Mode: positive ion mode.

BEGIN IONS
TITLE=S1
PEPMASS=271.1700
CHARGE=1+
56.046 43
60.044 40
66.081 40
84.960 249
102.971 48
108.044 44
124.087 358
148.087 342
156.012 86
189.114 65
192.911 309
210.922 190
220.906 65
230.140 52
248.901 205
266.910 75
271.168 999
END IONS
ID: Fragments with one fitting formula: 124.087 C6H10N3+, 60.044 C2H6NO+. It comes off at 72 s.

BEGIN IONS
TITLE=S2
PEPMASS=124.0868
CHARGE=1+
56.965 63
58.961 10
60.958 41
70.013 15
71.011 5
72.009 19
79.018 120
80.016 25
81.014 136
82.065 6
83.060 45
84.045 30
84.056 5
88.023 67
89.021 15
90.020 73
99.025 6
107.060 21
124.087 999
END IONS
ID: Ion formula C6H10N3+; adduct and structure open. It comes off at 101 s.

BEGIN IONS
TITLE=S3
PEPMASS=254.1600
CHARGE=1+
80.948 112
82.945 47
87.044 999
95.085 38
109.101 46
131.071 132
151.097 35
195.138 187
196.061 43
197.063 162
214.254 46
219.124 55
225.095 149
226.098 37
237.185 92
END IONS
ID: Ion C10H24NO6+, likely [M+NH4]+ of C10H20O6; structure open. A better scan would help confirm this. (p = 0.84). It comes off at 115 s.
Peaks:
- 219.124 = C10H19O5+ (loss of H2O + NH3)
- 131.071 = C6H11O3+
- 109.101 = C8H13+
- 87.044 = C4H7O2+

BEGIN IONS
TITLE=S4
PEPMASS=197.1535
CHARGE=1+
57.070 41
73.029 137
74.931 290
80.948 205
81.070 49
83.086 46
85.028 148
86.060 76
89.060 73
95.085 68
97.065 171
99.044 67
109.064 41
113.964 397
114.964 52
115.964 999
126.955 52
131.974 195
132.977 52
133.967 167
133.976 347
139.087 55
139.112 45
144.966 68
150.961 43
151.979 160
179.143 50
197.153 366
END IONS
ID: Tentative composition C12H21O2+. Much of the strong signal is not assigned to this ion. It comes off at 120 s.

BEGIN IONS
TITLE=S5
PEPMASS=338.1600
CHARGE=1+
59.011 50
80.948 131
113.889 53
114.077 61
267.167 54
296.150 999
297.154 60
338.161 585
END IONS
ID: Tentative formulas, best first: C17H24NO6+ (39% of fragment height). Precursor loses C2H2O to 296.150. It comes off at 77 s.

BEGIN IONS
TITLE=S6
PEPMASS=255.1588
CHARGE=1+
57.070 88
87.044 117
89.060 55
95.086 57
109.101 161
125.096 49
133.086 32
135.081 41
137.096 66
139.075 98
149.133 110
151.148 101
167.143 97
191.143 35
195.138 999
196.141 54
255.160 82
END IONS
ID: Ion C14H23O4+, likely [M+H]+ of C14H22O4; structure open. (p = 0.90). It comes off at 108 s.
Peaks:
- 255.160 = precursor
- 195.138 = C12H19O2+ (loss of C2H4O2)
- 167.143 = C11H19O+ (loss of C3H4O3)
- 151.148 = C11H19+
- 149.133 = C11H17+
- 139.075 = C8H11O2+
- 137.096 = C9H13O+
- 135.081 = C9H11O+
- 125.096 = C8H13O+
- 109.101 = C8H13+
- 95.086 = C7H11+
- 87.044 = C4H7O2+
- 57.070 = C4H9+

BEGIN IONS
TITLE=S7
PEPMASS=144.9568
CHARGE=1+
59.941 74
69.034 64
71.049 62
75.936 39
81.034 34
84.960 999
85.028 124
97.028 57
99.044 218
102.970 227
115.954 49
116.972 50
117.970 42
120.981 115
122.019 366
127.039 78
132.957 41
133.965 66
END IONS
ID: Not annotated. It comes off at 15 s.

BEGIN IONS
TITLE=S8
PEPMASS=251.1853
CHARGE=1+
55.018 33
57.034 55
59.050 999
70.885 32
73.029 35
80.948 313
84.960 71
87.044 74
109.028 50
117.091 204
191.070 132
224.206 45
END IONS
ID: Tentatively Tetrapropylene glycol, CC(O)COC(C)COC(C)COC(C)CO (C12H26O5, [M+H]+). Class: Organooxygen compounds. (p = 0.64). It comes off at 74 s.
Peaks:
- 117.091 = C6H13O2+
- 87.044 = C4H7O2+
- 59.050 = C3H7O+
- 57.034 = C3H5O+
Ranked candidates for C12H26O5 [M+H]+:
- Tetrapropylene glycol, CC(O)COC(C)COC(C)COC(C)CO: 0.64
- CC(O)COC(C)COCC(C)OCC(C)O: 0.03
- other: 0.33

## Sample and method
Mass spectrometer: Q Exactive
Method: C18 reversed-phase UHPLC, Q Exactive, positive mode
Run type: blank
Study: EMP 500 Metabolomics
Tags: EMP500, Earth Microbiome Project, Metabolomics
